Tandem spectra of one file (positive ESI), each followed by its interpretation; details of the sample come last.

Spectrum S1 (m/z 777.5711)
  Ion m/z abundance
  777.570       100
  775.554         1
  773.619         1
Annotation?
Best ion formula, uncertain: C40H82NaO12+. This ion alone may not settle the call. tR 491 s.

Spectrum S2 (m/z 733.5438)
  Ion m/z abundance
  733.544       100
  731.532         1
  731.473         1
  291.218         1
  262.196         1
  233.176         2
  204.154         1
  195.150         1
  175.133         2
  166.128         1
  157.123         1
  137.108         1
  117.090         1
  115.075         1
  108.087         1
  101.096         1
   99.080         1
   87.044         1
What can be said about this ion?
The ion is C38H78NaO11+. This ion alone may not settle the call. tR 494 s.

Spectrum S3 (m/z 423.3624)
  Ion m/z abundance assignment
  423.362       100 C30H47O+ precursor
  340.274         7
  339.269        24 C24H35O+ (loss of C6H12)
  328.272        15
  327.270        61 C23H35O+ (loss of C7H12)
  219.175        13 C15H23O+
  217.195        11 C16H25+
  205.195        13 C15H25+
  205.160         9
  201.165         7 C15H21+
  193.159         7 C13H21O+
  191.182         6
  189.164         7 C14H21+
  187.148         6 C14H19+
  175.148        10 C13H19+
  163.148         7 C12H19+
  161.133        11 C12H17+
  159.115         9
  147.118        11 C11H15+
  137.133         8 C10H17+
  135.117         8 C10H15+
  133.101        12 C10H13+
  123.117         9  C9H15+
  121.100        17
  119.085        11  C9H11+
  109.101        15  C8H13+
  107.085        10  C8H11+
   95.086        15  C7H11+
Annotation?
Ion C30H47O+, likely [M+H]+ of C30H46O; structure open. Confidence 0.84. tR 491 s.

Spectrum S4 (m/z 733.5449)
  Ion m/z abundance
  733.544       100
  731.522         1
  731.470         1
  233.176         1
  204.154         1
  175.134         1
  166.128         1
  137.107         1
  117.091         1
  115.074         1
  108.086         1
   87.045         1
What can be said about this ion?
The ion is C38H78NaO11+. This ion alone may not settle the call. tR 496 s.

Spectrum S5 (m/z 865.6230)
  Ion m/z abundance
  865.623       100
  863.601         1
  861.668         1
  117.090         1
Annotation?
Best ion formula, uncertain: C44H90NaO14+. This ion alone may not settle the call. tR 491 s.

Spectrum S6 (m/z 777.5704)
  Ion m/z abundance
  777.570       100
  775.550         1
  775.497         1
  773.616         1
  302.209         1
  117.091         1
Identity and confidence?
Best ion formula, uncertain: C40H82NaO12+. This ion alone may not settle the call. tR 494 s.

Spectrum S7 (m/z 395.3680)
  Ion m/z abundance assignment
  395.367       100 C29H47+ precursor
  289.291         2
  275.272         3 C20H35+
  255.211         2 C19H27+
  241.195         2 C18H25+
  213.166         2
  201.165         2
  199.147         2
  187.148         2 C14H19+
  185.132         2 C14H17+
  173.131         4
  161.131         3
  159.117        11 C12H15+
  157.101         3 C12H13+
  147.117         6 C11H15+
  145.101        12 C11H13+
  133.101         7 C10H13+
  131.086         2 C10H11+
  123.116         2  C9H15+
  119.086         2  C9H11+
  111.117         2  C8H15+
  109.101         2  C8H13+
  107.085         2  C8H11+
  105.070         2   C8H9+
   97.102         2  C7H13+
   95.085         3  C7H11+
   85.100         2  C6H13+
   81.069         6   C6H9+
Annotation?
Best ion formula, uncertain: C29H47+. Confidence 0.88. tR 494 s.
Structure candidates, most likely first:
Ikshusterol, CCC(CCC(C)C1CCC2C3C(O)C=C4CC(O)CCC4(C)C3CCC12C)C(C)C as [M+H-2H2O]+: 19%
Stigmast-4-ene-3,6-diol, CCC(CCC(C)C1CCC2C3CC(O)C4=CC(O)CCC4(C)C3CCC12C)C(C)C as [M+H-2H2O]+: 4%
CCC(CCC(C)C1CCC2C3C=CC4=CC=CCC4(C)C3CCC12C)C(C)C as [M+H]+: 4%
not listed: 73%

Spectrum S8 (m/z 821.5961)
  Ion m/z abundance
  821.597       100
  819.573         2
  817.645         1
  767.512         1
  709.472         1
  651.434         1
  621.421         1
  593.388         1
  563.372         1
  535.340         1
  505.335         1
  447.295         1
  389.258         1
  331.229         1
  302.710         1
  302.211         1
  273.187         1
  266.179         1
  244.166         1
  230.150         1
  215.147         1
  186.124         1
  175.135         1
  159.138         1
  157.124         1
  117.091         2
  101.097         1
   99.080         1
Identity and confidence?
Best ion formula, uncertain: C42H86NaO13+. This ion alone may not settle the call. tR 493 s.

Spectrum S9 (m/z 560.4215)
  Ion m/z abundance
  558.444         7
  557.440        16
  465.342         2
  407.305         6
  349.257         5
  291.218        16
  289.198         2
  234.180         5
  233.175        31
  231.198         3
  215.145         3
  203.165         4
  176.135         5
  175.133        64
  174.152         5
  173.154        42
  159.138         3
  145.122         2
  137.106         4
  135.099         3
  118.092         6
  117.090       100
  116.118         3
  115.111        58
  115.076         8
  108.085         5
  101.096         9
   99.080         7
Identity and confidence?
Low-mass fragments fit 173.154 C10H21O2+, 101.096 C6H13O+. tR 494 s.

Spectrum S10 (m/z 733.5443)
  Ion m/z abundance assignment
  733.544       100 C38H78NaO11+ precursor
  731.522         1
  731.465         1
  425.307         1
  291.218         1 C15H31O5+
  262.196         1
  233.175         2 C12H25O4+
  204.155         2
  175.133         3 C9H19O3+
  166.127         1
  157.123         1 C9H17O2+
  137.107         1
  117.091         2 C6H13O2+
  115.075         1 C6H11O2+
  108.085         1
  101.096         1 C6H13O+
   99.080         1 C6H11O+
   87.043         1 C4H7O2+
Best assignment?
Ion C38H78NaO11+, likely [M+Na]+ of C38H78O11; structure open. Likely class: Organooxygen compounds. This ion alone may not settle the call. Confidence 0.84. tR 493 s.

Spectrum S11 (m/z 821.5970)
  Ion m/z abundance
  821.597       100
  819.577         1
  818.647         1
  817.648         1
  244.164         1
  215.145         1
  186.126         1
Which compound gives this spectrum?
Best ion formula, uncertain: C42H86NaO13+. This ion alone may not settle the call. tR 491 s.

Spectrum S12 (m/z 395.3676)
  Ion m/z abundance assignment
  395.368       100 C29H47+ precursor
  275.275         3
  255.211         3 C19H27+
  241.192         2
  227.180         3 C17H23+
  213.164         3 C16H21+
  201.165         3
  199.149         3 C15H19+
  187.148         3 C14H19+
  185.134         3
  173.132         5 C13H17+
  161.132         4 C12H17+
  159.116        15 C12H15+
  157.101         5 C12H13+
  149.133         3 C11H17+
  147.118         7
  145.101        15 C11H13+
  133.101        10 C10H13+
  131.084         4
  121.101         3  C9H13+
  119.085         4  C9H11+
  109.100         5  C8H13+
  107.085         3  C8H11+
   97.101         4  C7H13+
   95.086         4  C7H11+
   85.101         3  C6H13+
   83.086         3  C6H11+
   81.070         9   C6H9+
What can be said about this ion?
Best ion formula, uncertain: C29H47+. Likely class: Steroids and steroid derivatives. Confidence 0.88. tR 492 s.
Structure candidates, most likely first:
Ikshusterol, CCC(CCC(C)C1CCC2C3C(O)C=C4CC(O)CCC4(C)C3CCC12C)C(C)C as [M+H-2H2O]+: 19%
Stigmast-4-ene-3,6-diol, CCC(CCC(C)C1CCC2C3CC(O)C4=CC(O)CCC4(C)C3CCC12C)C(C)C as [M+H-2H2O]+: 4%
CCC(CCC(C)C1CCC2C3C=CC4=CC=CCC4(C)C3CCC12C)C(C)C as [M+H]+: 4%
not listed: 73%

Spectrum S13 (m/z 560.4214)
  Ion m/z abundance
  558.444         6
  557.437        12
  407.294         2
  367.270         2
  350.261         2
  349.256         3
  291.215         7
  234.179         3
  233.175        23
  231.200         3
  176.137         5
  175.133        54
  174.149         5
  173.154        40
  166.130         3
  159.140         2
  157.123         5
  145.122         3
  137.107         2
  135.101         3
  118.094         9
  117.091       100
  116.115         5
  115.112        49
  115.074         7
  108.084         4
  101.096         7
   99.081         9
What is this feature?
Low-mass fragments fit 173.154 C10H21O2+, 115.112 C7H15O+, 101.096 C6H13O+, 99.081 C6H11O+. tR 495 s.

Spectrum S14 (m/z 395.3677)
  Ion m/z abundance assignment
  395.367       100 C29H47+ precursor
  301.288         2 C22H37+ (loss of C7H10)
  275.273         3 C20H35+
  255.209         3
  241.194         3
  215.181         2
  213.162         3
  201.163         2 C15H21+
  199.147         4
  173.132         6 C13H17+
  161.132         3 C12H17+
  159.117        15 C12H15+
  157.101         4 C12H13+
  147.115         6
  146.105         2
  145.101        14 C11H13+
  135.116         2 C10H15+
  133.101         8 C10H13+
  131.083         4
  123.116         2  C9H15+
  117.069         2   C9H9+
  111.116         2  C8H15+
  109.102         3  C8H13+
  107.085         2  C8H11+
  105.069         2
   95.085         4  C7H11+
   85.101         3  C6H13+
   81.070         8   C6H9+
Which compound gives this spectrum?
Best ion formula, uncertain: C29H47+. Likely class: Steroids and steroid derivatives. Confidence 0.88. tR 493 s.
Structure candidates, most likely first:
Ikshusterol, CCC(CCC(C)C1CCC2C3C(O)C=C4CC(O)CCC4(C)C3CCC12C)C(C)C as [M+H-2H2O]+: 19%
Stigmast-4-ene-3,6-diol, CCC(CCC(C)C1CCC2C3CC(O)C4=CC(O)CCC4(C)C3CCC12C)C(C)C as [M+H-2H2O]+: 4%
CCC(CCC(C)C1CCC2C3C=CC4=CC=CCC4(C)C3CCC12C)C(C)C as [M+H]+: 4%
not listed: 73%

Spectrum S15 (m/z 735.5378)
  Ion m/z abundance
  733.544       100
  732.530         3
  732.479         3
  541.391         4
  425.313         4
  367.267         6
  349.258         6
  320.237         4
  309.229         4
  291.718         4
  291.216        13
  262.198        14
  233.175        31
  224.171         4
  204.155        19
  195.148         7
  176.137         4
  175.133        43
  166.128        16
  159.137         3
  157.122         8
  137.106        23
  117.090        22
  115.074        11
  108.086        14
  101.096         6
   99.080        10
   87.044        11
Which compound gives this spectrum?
Low-mass fragments fit 157.122 C9H17O2+, 87.044 C4H7O2+. tR 491 s.
